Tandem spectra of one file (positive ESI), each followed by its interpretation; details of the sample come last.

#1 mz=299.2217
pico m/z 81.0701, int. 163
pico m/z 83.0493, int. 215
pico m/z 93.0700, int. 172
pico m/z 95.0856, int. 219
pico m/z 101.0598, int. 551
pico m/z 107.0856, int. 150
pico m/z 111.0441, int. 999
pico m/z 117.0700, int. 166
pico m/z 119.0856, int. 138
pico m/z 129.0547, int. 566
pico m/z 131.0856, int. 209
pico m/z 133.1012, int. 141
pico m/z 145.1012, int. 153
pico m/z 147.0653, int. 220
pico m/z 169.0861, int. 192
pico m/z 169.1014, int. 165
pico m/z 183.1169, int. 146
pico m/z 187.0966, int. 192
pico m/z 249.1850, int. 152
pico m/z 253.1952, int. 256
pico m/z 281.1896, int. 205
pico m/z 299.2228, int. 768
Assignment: Likely formula C17H30O4 ([M+H]+, ion C17H31O4+). Eluted at 612 s.
Peak assignments: 81.0701: C6H9+; 83.0493: C5H7O+; 93.0700: C7H9+; 95.0856: C7H11+; 101.0598: C5H9O2+ loss of C12H22O2; 107.0856: C8H11+ loss of C9H20O4; 111.0441: C6H7O2+ loss of C11H24O2; 117.0700: C9H9+ loss of C8H22O4; 119.0856: C9H11+ loss of C8H20O4; 129.0547: C6H9O3+ loss of C11H22O; 131.0856: C10H11+ loss of C7H20O4; 145.1012: C11H13+ loss of C6H18O4; 147.0653: C6H11O4+ loss of C11H20; 169.0861: C9H13O3+ loss of C8H18O; 183.1169: C14H15+ loss of C3H16O4; 187.0966: C9H15O4+ loss of C8H16; 249.1850: C16H25O2+ loss of CH6O2; 299.2228: C17H31O4+ precursor

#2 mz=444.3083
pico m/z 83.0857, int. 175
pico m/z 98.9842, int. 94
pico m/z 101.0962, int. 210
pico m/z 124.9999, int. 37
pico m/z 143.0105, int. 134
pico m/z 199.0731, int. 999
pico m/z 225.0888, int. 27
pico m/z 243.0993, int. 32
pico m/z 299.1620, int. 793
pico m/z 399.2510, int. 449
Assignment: Likely formula C20H43O7P ([M+NH4]+, ion C20H47NO7P+). Eluted at 620 s.
Peak assignments: 83.0857: C6H11+; 98.9842: H4O4P+; 101.0962: C6H13O+; 143.0105: C2H8O5P+; 199.0731: C6H16O5P+; 299.1620: C12H28O6P+ loss of C8H19NO; 399.2510: C18H40O7P+ loss of C2H7N
Chance of each structure for C20H43O7P [M+NH4]+: CCCCCCOCCOP(=O)(OCCOCCCC)OCCOCCCC (in silico) (0.10); not listed (0.90)

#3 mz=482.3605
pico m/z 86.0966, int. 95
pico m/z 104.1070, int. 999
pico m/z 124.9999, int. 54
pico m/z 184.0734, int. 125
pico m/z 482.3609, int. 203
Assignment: Probably LPC O-16:0, C24H52NO6P, as [M+H]+. Eluted at 610 s.
Peak assignments: 86.0966: C5H12N+; 104.1070: C5H14NO+; 124.9999: C2H6O4P+; 184.0734: C5H15NO4P+; 482.3609: C24H53NO6P+ precursor

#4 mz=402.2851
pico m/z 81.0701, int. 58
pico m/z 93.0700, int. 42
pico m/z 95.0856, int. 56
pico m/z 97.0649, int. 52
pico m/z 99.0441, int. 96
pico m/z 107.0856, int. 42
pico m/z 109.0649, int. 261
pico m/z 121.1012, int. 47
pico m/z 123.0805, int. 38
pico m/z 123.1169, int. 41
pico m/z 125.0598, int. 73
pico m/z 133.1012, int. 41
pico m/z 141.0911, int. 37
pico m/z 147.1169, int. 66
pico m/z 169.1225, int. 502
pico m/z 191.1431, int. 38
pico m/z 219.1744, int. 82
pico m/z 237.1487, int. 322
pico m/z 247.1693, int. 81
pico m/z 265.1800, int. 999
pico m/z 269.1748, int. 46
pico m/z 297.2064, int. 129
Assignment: Likely formula C21H36O6 ([M+NH4]+, ion C21H40NO6+). Much of the strong signal is not assigned to this ion. Eluted at 631 s.

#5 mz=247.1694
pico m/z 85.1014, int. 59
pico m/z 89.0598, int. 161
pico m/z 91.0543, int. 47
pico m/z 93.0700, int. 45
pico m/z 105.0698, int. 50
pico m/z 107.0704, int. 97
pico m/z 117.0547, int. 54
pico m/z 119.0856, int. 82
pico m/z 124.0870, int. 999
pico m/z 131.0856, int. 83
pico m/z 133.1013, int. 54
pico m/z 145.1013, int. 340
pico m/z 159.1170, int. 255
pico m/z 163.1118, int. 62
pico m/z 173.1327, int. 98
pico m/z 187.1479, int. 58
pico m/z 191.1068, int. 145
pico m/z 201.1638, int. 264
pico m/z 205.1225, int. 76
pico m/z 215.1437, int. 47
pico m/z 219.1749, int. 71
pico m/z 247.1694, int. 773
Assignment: Composition C16H23O2+; not identified further. Eluted at 615 s.
Peak assignments: 85.1014: C6H13+ loss of C10H10O2; 91.0543: C7H7+ loss of C9H16O2; 93.0700: C7H9+ loss of C9H14O2; 105.0698: C8H9+ loss of C8H14O2; 119.0856: C9H11+ loss of C7H12O2; 131.0856: C10H11+ loss of C6H12O2; 145.1013: C11H13+ loss of C5H10O2; 159.1170: C12H15+ loss of C4H8O2; 163.1118: C11H15O+ loss of C5H8O; 173.1327: C13H17+ loss of C3H6O2; 187.1479: C14H19+ loss of C2H4O2; 191.1068: C12H15O2+ loss of C4H8; 201.1638: C15H21+ loss of CH2O2; 205.1225: C13H17O2+ loss of C3H6; 215.1437: C15H19O+ loss of CH4O; 219.1749: C15H23O+ loss of CO; 247.1694: C16H23O2+ precursor

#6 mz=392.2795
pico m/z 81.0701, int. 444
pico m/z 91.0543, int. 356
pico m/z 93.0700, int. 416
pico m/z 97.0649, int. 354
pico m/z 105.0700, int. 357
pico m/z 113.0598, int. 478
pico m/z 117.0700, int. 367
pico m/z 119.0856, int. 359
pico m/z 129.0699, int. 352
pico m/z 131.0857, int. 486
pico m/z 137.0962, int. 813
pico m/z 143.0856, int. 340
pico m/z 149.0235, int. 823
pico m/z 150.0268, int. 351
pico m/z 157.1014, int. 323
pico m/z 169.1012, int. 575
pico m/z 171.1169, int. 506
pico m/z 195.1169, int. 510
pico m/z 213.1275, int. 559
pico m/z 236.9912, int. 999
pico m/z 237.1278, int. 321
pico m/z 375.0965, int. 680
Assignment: Likely formula C23H34O4 ([M+NH4]+, ion C23H38NO4+). Eluted at 612 s.
Peak assignments: 81.0701: C6H9+; 91.0543: C7H7+; 93.0700: C7H9+; 97.0649: C6H9O+; 105.0700: C8H9+; 113.0598: C6H9O2+; 117.0700: C9H9+; 119.0856: C9H11+; 129.0699: C10H9+; 131.0857: C10H11+; 137.0962: C9H13O+; 143.0856: C11H11+; 149.0235: C8H5O3+; 157.1014: C12H13+; 169.1012: C13H13+; 171.1169: C13H15+; 195.1169: C15H15+ loss of C8H23NO4; 213.1275: C15H17O+ loss of C8H21NO3

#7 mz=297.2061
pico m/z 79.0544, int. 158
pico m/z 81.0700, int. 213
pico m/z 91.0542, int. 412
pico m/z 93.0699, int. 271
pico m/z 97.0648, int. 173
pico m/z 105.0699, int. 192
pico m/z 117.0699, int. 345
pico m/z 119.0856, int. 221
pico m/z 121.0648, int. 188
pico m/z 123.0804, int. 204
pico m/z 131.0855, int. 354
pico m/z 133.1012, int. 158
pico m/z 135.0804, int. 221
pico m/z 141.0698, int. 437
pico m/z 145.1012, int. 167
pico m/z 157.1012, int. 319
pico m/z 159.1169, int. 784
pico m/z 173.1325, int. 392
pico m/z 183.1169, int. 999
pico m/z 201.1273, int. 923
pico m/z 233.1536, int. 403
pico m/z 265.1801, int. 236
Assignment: Likely formula C17H28O4 ([M+H]+, ion C17H29O4+). Eluted at 609 s.
Peak assignments: 79.0544: C6H7+; 81.0700: C6H9+; 91.0542: C7H7+; 93.0699: C7H9+; 97.0648: C6H9O+; 105.0699: C8H9+ loss of C9H20O4; 117.0699: C9H9+ loss of C8H20O4; 119.0856: C9H11+ loss of C8H18O4; 121.0648: C8H9O+ loss of C9H20O3; 123.0804: C8H11O+ loss of C9H18O3; 131.0855: C10H11+ loss of C7H18O4; 135.0804: C9H11O+ loss of C8H18O3; 141.0698: C11H9+ loss of C6H20O4; 145.1012: C11H13+ loss of C6H16O4; 157.1012: C12H13+ loss of C5H16O4; 159.1169: C12H15+ loss of C5H14O4; 183.1169: C14H15+ loss of C3H14O4; 201.1273: C14H17O+ loss of C3H12O3; 233.1536: C15H21O2+ loss of C2H8O2; 265.1801: C16H25O3+ loss of CH4O
Chance of each structure for C17H28O4 [M+H]+: COC(=O)CCCC=CCC=CCC=CCC(OC)OC (in silico) (0.15); not listed (0.85)

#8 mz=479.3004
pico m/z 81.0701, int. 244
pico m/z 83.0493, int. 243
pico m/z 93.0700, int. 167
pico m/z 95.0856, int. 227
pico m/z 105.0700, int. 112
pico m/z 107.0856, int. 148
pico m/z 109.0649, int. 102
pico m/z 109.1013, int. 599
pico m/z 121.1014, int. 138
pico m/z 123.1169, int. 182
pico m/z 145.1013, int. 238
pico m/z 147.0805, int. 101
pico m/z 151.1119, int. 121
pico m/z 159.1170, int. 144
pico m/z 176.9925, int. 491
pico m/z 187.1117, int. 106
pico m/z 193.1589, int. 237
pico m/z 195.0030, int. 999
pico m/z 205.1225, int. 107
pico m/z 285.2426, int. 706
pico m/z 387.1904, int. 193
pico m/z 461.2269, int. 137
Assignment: Composition C27H43O7+; not identified further. Eluted at 611 s.
Peak assignments: 81.0701: C6H9+; 83.0493: C5H7O+; 93.0700: C7H9+; 95.0856: C7H11+; 105.0700: C8H9+; 107.0856: C8H11+; 109.0649: C7H9O+; 109.1013: C8H13+; 121.1014: C9H13+; 123.1169: C9H15+; 145.1013: C11H13+; 147.0805: C10H11O+; 151.1119: C10H15O+; 159.1170: C12H15+; 187.1117: C13H15O+; 193.1589: C13H21O+; 205.1225: C13H17O2+; 285.2426: C17H33O3+ loss of C10H10O4

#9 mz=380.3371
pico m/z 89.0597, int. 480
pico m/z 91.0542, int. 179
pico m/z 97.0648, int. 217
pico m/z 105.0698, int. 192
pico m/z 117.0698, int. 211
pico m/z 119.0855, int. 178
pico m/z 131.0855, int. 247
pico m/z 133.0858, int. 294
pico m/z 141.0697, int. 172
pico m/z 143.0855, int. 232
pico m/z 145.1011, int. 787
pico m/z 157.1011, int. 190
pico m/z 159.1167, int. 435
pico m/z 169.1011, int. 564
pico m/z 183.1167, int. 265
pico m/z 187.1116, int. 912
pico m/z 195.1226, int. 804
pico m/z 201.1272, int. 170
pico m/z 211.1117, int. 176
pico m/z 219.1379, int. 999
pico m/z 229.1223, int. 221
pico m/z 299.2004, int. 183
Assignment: Composition C20H46NO5+; not identified further. Eluted at 632 s.

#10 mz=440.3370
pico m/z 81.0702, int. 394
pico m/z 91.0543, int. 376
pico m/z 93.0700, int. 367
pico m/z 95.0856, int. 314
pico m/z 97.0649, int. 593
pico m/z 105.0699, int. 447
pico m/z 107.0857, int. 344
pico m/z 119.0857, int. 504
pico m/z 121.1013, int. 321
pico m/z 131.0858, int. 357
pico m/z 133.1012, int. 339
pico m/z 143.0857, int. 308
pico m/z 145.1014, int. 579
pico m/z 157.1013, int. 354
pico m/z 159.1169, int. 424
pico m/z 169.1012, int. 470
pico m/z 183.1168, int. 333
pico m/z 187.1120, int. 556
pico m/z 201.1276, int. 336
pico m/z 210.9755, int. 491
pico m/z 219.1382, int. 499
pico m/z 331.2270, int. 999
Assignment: Likely formula C25H42O5 ([M+NH4]+, ion C25H46NO5+). This scan alone may not settle the call. Eluted at 621 s.
Peak assignments: 81.0702: C6H9+; 91.0543: C7H7+; 93.0700: C7H9+; 95.0856: C7H11+; 97.0649: C6H9O+; 105.0699: C8H9+; 107.0857: C8H11+; 119.0857: C9H11+; 121.1013: C9H13+; 131.0858: C10H11+; 143.0857: C11H11+; 145.1014: C11H13+; 157.1013: C12H13+; 159.1169: C12H15+; 169.1012: C13H13+; 183.1168: C14H15+; 187.1120: C13H15O+; 201.1276: C14H17O+; 219.1382: C14H19O2+

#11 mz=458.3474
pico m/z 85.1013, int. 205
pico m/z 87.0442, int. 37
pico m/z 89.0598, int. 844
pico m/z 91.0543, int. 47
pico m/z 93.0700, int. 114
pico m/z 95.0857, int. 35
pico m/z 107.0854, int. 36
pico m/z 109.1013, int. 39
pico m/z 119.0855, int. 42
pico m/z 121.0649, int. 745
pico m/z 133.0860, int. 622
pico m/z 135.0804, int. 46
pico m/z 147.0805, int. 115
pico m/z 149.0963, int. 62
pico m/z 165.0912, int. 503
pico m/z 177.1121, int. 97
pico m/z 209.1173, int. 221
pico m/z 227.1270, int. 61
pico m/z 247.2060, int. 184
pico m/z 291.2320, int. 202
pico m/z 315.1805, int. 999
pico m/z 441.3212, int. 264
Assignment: Tentatively CCCCCCCCCc1ccc(OCCOCCOCCOCCOCCO)cc1 or a related isomer (C25H44O6, [M+NH4]+). Class: Benzene and substituted derivatives. Eluted at 636 s.
Peak assignments: 85.1013: C6H13+; 91.0543: C7H7+; 93.0700: C7H9+; 119.0855: C9H11+; 121.0649: C8H9O+; 135.0804: C9H11O+; 147.0805: C10H11O+; 149.0963: C10H13O+; 165.0912: C10H13O2+; 209.1173: C12H17O3+; 247.2060: C17H27O+; 315.1805: C16H27O6+ loss of C9H21N; 441.3212: C25H45O6+ loss of NH3
Chance of each structure for C25H44O6 [M+NH4]+: CCCCCCC(C)(C)c1ccc(OCCOCCOCCOCCOCCO)cc1 (0.28); CCCCCCCCCc1ccc(OCCOCCOCCOCCOCCO)cc1 (0.14); not listed (0.58)

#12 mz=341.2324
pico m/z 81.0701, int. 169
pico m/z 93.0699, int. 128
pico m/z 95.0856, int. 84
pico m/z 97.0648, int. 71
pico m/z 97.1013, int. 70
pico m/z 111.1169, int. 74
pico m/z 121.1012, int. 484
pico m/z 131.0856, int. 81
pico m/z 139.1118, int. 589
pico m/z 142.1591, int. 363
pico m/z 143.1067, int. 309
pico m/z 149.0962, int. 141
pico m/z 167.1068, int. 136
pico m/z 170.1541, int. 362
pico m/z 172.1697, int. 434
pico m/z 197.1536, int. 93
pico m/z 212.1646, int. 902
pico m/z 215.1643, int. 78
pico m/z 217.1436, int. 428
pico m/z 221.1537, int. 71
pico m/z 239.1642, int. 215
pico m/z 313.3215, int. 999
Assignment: Ion formula probably C19H33O5+. This scan alone may not settle the call. Much of the strong signal is not assigned to this ion. Eluted at 628 s.

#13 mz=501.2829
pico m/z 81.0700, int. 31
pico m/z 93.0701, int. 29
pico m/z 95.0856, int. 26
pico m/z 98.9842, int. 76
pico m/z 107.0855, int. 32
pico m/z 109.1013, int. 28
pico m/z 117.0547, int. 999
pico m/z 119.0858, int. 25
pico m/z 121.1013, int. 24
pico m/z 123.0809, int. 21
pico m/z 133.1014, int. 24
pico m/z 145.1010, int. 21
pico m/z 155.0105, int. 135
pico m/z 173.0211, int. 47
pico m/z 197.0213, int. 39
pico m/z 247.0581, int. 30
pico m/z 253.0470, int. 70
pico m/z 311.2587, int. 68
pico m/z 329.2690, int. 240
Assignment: Tentatively the lipid LPG 16:0;O (C22H45O10P, [M+H]+). Eluted at 606 s.
Peak assignments: 98.9842: H4O4P+; 117.0547: C5H9O3+; 155.0105: C3H8O5P+; 173.0211: C3H10O6P+; 253.0470: C8H14O7P+; 311.2587: C19H35O3+ loss of C3H11O7P; 329.2690: C19H37O4+ loss of C3H9O6P

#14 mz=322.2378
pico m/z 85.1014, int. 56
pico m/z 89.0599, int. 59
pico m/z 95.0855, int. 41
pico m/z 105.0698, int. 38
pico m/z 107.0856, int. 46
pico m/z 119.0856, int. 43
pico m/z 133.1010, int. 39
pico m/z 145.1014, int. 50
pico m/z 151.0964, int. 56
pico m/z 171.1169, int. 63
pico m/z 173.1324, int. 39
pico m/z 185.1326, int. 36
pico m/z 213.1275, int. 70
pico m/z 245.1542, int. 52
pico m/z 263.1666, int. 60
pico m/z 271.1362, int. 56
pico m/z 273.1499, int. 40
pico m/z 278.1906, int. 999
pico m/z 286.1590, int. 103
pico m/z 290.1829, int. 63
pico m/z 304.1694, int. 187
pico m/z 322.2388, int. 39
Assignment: Likely formula C19H28O3 ([M+NH4]+, ion C19H32NO3+). Much of the strong signal is not assigned to this ion. Eluted at 616 s.

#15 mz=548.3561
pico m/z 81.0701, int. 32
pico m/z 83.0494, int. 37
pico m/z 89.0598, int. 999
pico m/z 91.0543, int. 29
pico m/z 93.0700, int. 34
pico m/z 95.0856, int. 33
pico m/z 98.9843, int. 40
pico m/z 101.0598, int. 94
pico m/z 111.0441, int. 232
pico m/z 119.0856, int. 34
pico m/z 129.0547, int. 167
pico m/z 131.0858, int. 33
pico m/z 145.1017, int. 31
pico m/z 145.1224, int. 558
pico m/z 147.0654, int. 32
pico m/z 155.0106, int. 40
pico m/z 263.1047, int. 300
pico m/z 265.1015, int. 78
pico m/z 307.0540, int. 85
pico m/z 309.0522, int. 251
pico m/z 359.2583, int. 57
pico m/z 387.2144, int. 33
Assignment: Tentatively tris[2-(2-butoxyethoxy)ethyl] phosphate, CCCCOCCOCCOP(=O)(OCCOCCOCCCC)OCCOCCOCCCC or a related isomer (C24H51O10P, [M+NH4]+). Eluted at 619 s.
Peak assignments: 89.0598: C4H9O2+; 98.9843: H4O4P+; 101.0598: C5H9O2+; 111.0441: C6H7O2+; 129.0547: C6H9O3+; 145.1224: C8H17O2+; 263.1047: C11H20O5P+
Chance of each structure for C24H51O10P [M+NH4]+: tris[2-(2-butoxyethoxy)ethyl] phosphate, CCCCOCCOCCOP(=O)(OCCOCCOCCCC)OCCOCCOCCCC (0.29); not listed (0.71)

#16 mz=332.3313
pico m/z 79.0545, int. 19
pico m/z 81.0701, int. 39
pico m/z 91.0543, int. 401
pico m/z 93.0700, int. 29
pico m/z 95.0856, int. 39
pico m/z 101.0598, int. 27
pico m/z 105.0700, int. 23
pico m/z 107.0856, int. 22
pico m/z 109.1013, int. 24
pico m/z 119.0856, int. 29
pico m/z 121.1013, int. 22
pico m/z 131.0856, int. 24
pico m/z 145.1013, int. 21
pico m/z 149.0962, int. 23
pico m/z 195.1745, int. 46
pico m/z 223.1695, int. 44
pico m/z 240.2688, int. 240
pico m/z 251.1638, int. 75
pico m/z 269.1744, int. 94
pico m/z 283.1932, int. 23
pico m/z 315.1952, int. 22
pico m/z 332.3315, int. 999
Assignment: Likely Benzyl-dimethyl-tetradecylammonium, CCCCCCCCCCCCCC[N+](C)(C)Cc1ccccc1 or a close isomer (C23H42N, [M]+). Eluted at 607 s.
Peak assignments: 79.0545: C6H7+; 81.0701: C6H9+; 91.0543: C7H7+; 93.0700: C7H9+; 95.0856: C7H11+; 105.0700: C8H9+; 107.0856: C8H11+; 109.1013: C8H13+; 119.0856: C9H11+; 121.1013: C9H13+; 131.0856: C10H11+; 145.1013: C11H13+ loss of C12H29N; 240.2688: C16H34N+ loss of C7H8; 332.3315: C23H42N+ precursor
Chance of each structure for C23H42N [M]+: Benzyl-dimethyl-tetradecylammonium, CCCCCCCCCCCCCC[N+](C)(C)Cc1ccccc1 (0.18); not listed (0.82)

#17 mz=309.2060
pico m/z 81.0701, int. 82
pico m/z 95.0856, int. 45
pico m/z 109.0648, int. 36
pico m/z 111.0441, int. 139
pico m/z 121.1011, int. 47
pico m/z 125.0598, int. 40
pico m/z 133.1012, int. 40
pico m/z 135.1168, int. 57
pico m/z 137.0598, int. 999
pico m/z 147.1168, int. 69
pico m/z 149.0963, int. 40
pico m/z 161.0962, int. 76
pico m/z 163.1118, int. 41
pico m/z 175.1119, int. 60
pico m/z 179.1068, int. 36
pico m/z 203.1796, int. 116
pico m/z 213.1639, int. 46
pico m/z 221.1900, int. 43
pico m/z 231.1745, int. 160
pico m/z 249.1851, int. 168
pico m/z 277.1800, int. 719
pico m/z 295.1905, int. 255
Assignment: Likely formula C18H28O4 ([M+H]+, ion C18H29O4+). Eluted at 635 s.
Peak assignments: 81.0701: C6H9+; 95.0856: C7H11+; 111.0441: C6H7O2+ loss of C12H22O2; 121.1011: C9H13+ loss of C9H16O4; 135.1168: C10H15+ loss of C8H14O4; 137.0598: C8H9O2+ loss of C10H20O2; 147.1168: C11H15+ loss of C7H14O4; 149.0963: C10H13O+ loss of C8H16O3; 161.0962: C11H13O+ loss of C7H16O3; 163.1118: C11H15O+ loss of C7H14O3; 175.1119: C12H15O+ loss of C6H14O3; 203.1796: C15H23+ loss of C3H6O4; 213.1639: C16H21+ loss of C2H8O4; 221.1900: C15H25O+ loss of C3H4O3; 231.1745: C16H23O+ loss of C2H6O3; 249.1851: C16H25O2+ loss of C2H4O2; 277.1800: C17H25O3+ loss of CH4O; 295.1905: C17H27O4+ loss of CH2

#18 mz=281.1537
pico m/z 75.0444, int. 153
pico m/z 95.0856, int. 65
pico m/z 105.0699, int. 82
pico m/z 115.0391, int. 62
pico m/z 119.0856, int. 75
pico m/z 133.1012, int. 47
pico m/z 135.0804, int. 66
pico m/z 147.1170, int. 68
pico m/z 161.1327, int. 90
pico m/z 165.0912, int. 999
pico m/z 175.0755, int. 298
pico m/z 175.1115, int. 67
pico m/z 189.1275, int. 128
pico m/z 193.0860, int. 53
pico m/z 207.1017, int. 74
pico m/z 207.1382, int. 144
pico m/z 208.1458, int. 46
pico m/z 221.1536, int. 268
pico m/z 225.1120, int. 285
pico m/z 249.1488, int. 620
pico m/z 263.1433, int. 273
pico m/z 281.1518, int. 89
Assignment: Likely formula C19H20O2 ([M+H]+, ion C19H21O2+). Eluted at 613 s.
Peak assignments: 75.0444: C3H7O2+; 95.0856: C7H11+ loss of C12H10O2; 105.0699: C8H9+ loss of C11H12O2; 119.0856: C9H11+ loss of C10H10O2; 135.0804: C9H11O+ loss of C10H10O; 147.1170: C11H15+ loss of C8H6O2; 161.1327: C12H17+ loss of C7H4O2; 165.0912: C10H13O2+ loss of C9H8; 175.0755: C11H11O2+ loss of C8H10; 175.1115: C12H15O+ loss of C7H6O; 189.1275: C13H17O+ loss of C6H4O; 263.1433: C19H19O+ loss of H2O; 281.1518: C19H21O2+ precursor

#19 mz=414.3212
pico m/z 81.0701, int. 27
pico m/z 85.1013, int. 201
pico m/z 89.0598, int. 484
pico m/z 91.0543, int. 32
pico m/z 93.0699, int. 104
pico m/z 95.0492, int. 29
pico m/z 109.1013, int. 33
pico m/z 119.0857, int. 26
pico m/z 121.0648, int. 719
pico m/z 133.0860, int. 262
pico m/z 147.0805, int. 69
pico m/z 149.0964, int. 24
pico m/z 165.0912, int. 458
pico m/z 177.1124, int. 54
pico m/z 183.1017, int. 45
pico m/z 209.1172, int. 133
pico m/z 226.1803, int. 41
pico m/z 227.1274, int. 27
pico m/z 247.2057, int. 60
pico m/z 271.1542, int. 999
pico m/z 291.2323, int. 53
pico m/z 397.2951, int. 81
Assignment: Likely formula C23H40O5 ([M+NH4]+, ion C23H44NO5+). Eluted at 636 s.
Peak assignments: 85.1013: C6H13+; 93.0699: C7H9+; 121.0648: C8H9O+; 147.0805: C10H11O+; 165.0912: C10H13O2+; 183.1017: C10H15O3+; 209.1172: C12H17O3+; 226.1803: C13H24NO2+ loss of C10H20O3; 271.1542: C14H23O5+ loss of C9H21N; 397.2951: C23H41O5+ loss of NH3
Chance of each structure for C23H40O5 [M+NH4]+: CCCCCCC(C)(C)c1ccc(OCCOCCOCCOCCO)cc1 (0.30); not listed (0.70)

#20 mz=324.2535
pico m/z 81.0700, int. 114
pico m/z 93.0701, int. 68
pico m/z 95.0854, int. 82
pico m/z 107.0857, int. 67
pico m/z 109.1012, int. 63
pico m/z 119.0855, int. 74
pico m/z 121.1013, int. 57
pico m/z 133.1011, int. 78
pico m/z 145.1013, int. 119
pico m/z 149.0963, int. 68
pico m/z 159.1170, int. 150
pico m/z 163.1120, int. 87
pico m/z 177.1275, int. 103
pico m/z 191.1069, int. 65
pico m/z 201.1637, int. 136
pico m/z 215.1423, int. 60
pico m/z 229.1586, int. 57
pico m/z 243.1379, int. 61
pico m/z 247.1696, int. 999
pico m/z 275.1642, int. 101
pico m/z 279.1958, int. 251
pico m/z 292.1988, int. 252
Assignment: Likely formula C19H30O3 ([M+NH4]+, ion C19H34NO3+). Eluted at 616 s.
Peak assignments: 81.0700: C6H9+; 93.0701: C7H9+; 95.0854: C7H11+; 107.0857: C8H11+; 109.1012: C8H13+; 119.0855: C9H11+; 121.1013: C9H13+; 145.1013: C11H13+ loss of C8H21NO3; 149.0963: C10H13O+ loss of C9H21NO2; 159.1170: C12H15+ loss of C7H19NO3; 163.1120: C11H15O+ loss of C8H19NO2; 177.1275: C12H17O+ loss of C7H17NO2; 229.1586: C16H21O+ loss of C3H13NO2; 247.1696: C16H23O2+ loss of C3H11NO; 279.1958: C17H27O3+ loss of C2H7N

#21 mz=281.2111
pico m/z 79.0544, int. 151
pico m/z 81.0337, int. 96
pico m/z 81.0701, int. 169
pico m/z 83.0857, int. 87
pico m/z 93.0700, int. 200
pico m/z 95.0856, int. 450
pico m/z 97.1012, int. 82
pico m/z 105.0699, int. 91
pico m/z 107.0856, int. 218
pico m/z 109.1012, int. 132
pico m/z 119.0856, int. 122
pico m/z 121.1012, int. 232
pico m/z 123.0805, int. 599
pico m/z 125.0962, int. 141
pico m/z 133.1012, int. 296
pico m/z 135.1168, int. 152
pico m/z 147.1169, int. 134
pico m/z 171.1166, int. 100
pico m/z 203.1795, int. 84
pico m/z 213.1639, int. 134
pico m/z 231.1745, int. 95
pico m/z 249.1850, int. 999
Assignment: Tentatively the lipid FA 16:3;O methyl ester (C17H28O3, [M+H]+). Eluted at 632 s.
Peak assignments: 79.0544: C6H7+; 81.0337: C5H5O+; 81.0701: C6H9+; 83.0857: C6H11+ loss of C11H18O3; 93.0700: C7H9+ loss of C10H20O3; 95.0856: C7H11+ loss of C10H18O3; 97.1012: C7H13+ loss of C10H16O3; 105.0699: C8H9+ loss of C9H20O3; 107.0856: C8H11+ loss of C9H18O3; 109.1012: C8H13+ loss of C9H16O3; 119.0856: C9H11+ loss of C8H18O3; 121.1012: C9H13+ loss of C8H16O3; 123.0805: C8H11O+ loss of C9H18O2; 125.0962: C8H13O+ loss of C9H16O2; 135.1168: C10H15+ loss of C7H14O3; 147.1169: C11H15+ loss of C6H14O3; 203.1795: C15H23+ loss of C2H6O3; 213.1639: C16H21+ loss of CH8O3; 231.1745: C16H23O+ loss of CH6O2; 249.1850: C16H25O2+ loss of CH4O

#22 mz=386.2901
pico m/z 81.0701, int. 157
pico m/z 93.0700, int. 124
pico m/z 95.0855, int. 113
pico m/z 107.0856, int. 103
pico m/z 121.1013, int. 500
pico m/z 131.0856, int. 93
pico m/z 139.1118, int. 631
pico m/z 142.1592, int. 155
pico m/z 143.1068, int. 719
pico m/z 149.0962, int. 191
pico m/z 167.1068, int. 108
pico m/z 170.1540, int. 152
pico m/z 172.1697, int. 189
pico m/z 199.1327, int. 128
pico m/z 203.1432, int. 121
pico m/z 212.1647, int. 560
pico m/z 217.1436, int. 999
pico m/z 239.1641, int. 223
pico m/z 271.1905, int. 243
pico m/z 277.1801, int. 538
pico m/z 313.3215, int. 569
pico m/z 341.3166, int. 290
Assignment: Ion formula probably C21H40NO5+. Eluted at 628 s.
Peak assignments: 81.0701: C6H9+; 93.0700: C7H9+; 95.0855: C7H11+; 107.0856: C8H11+; 121.1013: C9H13+; 131.0856: C10H11+; 139.1118: C9H15O+; 143.1068: C8H15O2+; 149.0962: C10H13O+; 167.1068: C10H15O2+; 170.1540: C10H20NO+; 172.1697: C10H22NO+; 199.1327: C11H19O3+ loss of C10H21NO2; 203.1432: C14H19O+ loss of C7H21NO4; 212.1647: C12H22NO2+ loss of C9H18O3; 217.1436: C11H21O4+ loss of C10H19NO; 239.1641: C14H23O3+ loss of C7H17NO2; 271.1905: C15H27O4+ loss of C6H13NO

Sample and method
Source given for the study: Ocean Environmental Samples
Mass spectrometer: Q Exactive
Sample: method: Q Exactive
Data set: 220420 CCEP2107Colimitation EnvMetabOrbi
